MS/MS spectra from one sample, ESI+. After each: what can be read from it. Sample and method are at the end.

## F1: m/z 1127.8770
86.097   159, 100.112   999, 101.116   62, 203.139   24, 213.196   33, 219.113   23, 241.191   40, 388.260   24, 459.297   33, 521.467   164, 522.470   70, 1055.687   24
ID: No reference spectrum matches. No formula scored well. By mass alone: 100.112 C6H14N+, 86.097 C5H12N+. Elutes at 12.0 min.

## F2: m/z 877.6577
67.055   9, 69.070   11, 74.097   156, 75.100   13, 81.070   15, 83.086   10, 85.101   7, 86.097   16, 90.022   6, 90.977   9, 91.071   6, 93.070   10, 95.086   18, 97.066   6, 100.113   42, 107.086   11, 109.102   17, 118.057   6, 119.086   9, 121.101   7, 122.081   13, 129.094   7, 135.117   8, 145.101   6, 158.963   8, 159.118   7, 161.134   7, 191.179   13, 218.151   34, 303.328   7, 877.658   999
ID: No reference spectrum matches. No formula scored well. By mass alone: 122.081 C4H12NO3+, 119.086 C9H11+, 109.102 C8H13+, 107.086 C8H11+, 95.086 C7H11+, 93.070 C7H9+, 86.097 C5H12N+, 83.086 C6H11+, 81.070 C6H9+, 74.097 C4H12N+, 69.070 C5H9+. Elutes at 12.1 min.

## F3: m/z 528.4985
55.055   156 "C4H7+", 57.071   458 "C4H9+", 60.045   644 "C2H6NO+", 67.055   300 "C5H7+", 69.070   300 "C5H9+", 70.066   155 "C4H8N+", 71.086   90 "C5H11+", 74.097   181 "C4H12N+", 81.070   331 "C6H9+", 83.086   269 "C6H11+", 89.060   80, 95.086   370 "C7H11+", 97.102   177 "C7H13+", 109.102   208 "C8H13+", 111.117   65 "C8H15+", 123.117   84, 226.099   73, 240.268   180 "C16H34N+", 250.063   212, 252.268   795 "C17H34N+", 253.272   159, 258.243   240 "C15H32NO2+", 270.279   807 "C17H36NO+", 271.282   158, 290.284   65 "C20H36N+", 306.125   566, 307.128   71, 362.187   606, 363.192   92, 418.250   700, 419.254   117, 474.313   987, 475.317   245, 492.476   120, 510.488   999 "C32H64NO3+ (loss of H2O)", 511.491   380
ID: C32H66NO4+; most likely C32H65NO4 as [M+H]+. No structure assigned. Class: Sphingolipids. Confidence 0.94. Elutes at 12.1 min.

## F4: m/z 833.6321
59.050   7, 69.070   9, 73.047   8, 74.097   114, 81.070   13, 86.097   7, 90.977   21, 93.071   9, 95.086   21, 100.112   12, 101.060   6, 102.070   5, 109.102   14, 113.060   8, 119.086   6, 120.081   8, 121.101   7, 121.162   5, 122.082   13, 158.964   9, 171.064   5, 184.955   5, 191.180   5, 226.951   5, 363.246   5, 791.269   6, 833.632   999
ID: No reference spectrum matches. No formula scored well. By mass alone: 122.082 C4H12NO3+, 120.081 C8H10N+, 113.060 C6H9O2+, 109.102 C8H13+, 101.060 C5H9O2+, 100.112 C6H14N+, 95.086 C7H11+, 86.097 C5H12N+, 81.070 C6H9+, 74.097 C4H12N+. Elutes at 12.1 min.

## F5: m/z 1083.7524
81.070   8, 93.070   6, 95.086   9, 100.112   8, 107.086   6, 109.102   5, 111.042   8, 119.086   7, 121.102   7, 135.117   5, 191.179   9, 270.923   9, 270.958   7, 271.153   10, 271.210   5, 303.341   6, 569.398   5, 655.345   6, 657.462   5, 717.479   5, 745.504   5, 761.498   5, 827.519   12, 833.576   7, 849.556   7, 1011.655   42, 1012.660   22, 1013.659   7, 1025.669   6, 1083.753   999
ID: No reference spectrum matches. No formula scored well. By mass alone: 119.086 C9H11+, 109.102 C8H13+, 107.086 C8H11+, 100.112 C6H14N+, 95.086 C7H11+, 93.070 C7H9+, 81.070 C6H9+. Elutes at 12.1 min.

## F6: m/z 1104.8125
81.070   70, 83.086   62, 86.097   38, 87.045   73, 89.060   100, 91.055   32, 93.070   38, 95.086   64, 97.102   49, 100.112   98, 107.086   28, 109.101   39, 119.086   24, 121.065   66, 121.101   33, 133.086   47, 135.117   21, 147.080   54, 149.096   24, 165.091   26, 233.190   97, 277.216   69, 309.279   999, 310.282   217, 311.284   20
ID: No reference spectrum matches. No formula scored well. By mass alone: 121.065 C8H9O+, 100.112 C6H14N+, 95.086 C7H11+, 89.060 C4H9O2+, 87.045 C4H7O2+, 83.086 C6H11+. Elutes at 12.1 min.

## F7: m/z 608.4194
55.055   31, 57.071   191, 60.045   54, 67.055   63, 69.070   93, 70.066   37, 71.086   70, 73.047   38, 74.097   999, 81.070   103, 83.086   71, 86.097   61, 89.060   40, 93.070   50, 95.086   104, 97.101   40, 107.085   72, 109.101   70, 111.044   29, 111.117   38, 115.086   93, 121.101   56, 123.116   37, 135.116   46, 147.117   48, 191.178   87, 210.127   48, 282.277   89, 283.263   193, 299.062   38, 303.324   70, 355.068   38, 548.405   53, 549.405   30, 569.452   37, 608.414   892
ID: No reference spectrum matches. No formula scored well. By mass alone: 109.101 C8H13+, 107.085 C8H11+, 95.086 C7H11+, 86.097 C5H12N+, 83.086 C6H11+, 81.070 C6H9+, 71.086 C5H11+, 69.070 C5H9+, 67.055 C5H7+, 60.045 C2H6NO+. Elutes at 12.1 min.

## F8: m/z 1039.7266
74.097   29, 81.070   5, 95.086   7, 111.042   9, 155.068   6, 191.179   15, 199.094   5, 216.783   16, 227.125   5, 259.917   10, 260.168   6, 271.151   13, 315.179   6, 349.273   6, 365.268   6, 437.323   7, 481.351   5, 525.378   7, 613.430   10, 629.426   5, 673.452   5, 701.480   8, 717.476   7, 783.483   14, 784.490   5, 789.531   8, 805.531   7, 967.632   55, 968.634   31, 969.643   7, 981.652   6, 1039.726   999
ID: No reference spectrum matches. No formula scored well. By mass alone: 95.086 C7H11+, 81.070 C6H9+. Elutes at 12.1 min.

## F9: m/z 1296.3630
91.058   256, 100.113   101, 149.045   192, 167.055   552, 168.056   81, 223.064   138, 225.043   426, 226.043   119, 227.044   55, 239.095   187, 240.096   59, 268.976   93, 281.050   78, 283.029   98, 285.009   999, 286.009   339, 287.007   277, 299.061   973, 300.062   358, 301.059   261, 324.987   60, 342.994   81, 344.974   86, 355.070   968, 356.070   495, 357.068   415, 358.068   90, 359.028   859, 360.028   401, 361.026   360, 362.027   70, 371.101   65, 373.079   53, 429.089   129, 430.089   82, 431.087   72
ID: Likely siloxane background ion. Confidence 0.95. Elutes at 12.1 min.

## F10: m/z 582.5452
57.071   145 "C4H9+", 60.045   49, 67.055   33, 69.071   43 "C5H9+", 74.097   999, 75.100   47, 79.054   22, 81.070   79 "C6H9+", 83.086   37, 89.060   114, 93.070   27, 95.086   61 "C7H11+", 97.101   28, 109.102   35, 121.101   31, 133.086   52, 135.117   25, 262.252   27, 280.262   22, 303.330   20, 548.501   92, 549.504   24, 566.515   70 "C35H68NO4+ (loss of CH4)", 567.514   25
ID: Ion formula probably C36H72NO4+. Confidence 0.75. Elutes at 12.1 min.

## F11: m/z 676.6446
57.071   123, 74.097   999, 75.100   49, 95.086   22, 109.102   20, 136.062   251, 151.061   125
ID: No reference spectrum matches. No formula scored well. By mass alone: 151.061 C6H7N4O+, 136.062 C5H6N5+. Elutes at 12.1 min.

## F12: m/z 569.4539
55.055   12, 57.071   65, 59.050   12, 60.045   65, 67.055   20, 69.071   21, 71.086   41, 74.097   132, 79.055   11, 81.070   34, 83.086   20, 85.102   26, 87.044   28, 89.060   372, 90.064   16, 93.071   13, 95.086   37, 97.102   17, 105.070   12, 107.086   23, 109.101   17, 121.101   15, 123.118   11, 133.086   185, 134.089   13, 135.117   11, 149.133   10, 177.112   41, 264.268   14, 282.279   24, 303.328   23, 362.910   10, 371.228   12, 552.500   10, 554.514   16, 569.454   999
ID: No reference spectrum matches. No formula scored well. By mass alone: 107.086 C8H11+, 95.086 C7H11+, 89.060 C4H9O2+, 87.044 C4H7O2+, 85.102 C6H13+, 83.086 C6H11+, 81.070 C6H9+, 67.055 C5H7+. Elutes at 12.1 min.

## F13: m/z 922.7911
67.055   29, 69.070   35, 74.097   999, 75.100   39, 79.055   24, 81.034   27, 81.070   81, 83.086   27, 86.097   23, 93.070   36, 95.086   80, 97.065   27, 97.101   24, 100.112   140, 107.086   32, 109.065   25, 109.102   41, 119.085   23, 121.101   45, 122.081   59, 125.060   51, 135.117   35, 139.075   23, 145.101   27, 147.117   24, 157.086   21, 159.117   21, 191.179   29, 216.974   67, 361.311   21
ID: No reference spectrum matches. No formula scored well. By mass alone: 125.060 C7H9O2+, 122.081 C4H12NO3+, 100.112 C6H14N+, 95.086 C7H11+, 81.070 C6H9+. Elutes at 12.2 min.

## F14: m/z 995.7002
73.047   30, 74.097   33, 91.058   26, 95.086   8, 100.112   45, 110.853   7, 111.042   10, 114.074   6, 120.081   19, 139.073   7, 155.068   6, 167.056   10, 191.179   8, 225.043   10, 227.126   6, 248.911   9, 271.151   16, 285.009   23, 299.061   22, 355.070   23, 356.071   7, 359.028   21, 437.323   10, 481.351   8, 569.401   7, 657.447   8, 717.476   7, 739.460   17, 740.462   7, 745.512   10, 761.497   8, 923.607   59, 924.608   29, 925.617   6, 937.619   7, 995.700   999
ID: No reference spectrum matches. No formula scored well. By mass alone: 120.081 C8H10N+, 100.112 C6H14N+, 95.086 C7H11+. Elutes at 12.2 min.

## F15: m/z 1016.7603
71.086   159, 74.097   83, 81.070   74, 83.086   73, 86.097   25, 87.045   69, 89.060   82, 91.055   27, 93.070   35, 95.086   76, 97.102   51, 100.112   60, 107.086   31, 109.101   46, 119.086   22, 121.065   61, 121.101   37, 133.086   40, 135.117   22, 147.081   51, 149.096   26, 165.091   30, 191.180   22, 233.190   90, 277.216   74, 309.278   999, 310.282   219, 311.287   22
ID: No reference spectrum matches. No formula scored well. By mass alone: 121.065 C8H9O+, 100.112 C6H14N+, 97.102 C7H13+, 95.086 C7H11+, 89.060 C4H9O2+, 87.045 C4H7O2+, 83.086 C6H11+, 81.070 C6H9+. Elutes at 12.2 min.

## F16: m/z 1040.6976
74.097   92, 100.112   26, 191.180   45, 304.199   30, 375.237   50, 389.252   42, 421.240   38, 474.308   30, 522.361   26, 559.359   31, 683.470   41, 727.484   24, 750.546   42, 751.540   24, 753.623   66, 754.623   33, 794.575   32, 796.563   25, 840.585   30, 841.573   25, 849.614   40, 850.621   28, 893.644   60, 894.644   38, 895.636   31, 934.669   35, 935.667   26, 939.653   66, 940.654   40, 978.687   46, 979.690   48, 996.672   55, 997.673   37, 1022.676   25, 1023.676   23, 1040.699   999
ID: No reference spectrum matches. No formula scored well. By mass alone: 100.112 C6H14N+. Elutes at 12.2 min.

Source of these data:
Source given for the study: environmental samples
Instrument: Q Exactive HF
Preparation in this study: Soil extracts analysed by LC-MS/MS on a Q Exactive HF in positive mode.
Run details: setting: forest; method: positive mode LC-MS/MS, Q Exactive HF; material: forest soil
Title: Tuebingen Forest Soil Meta-Metabolome
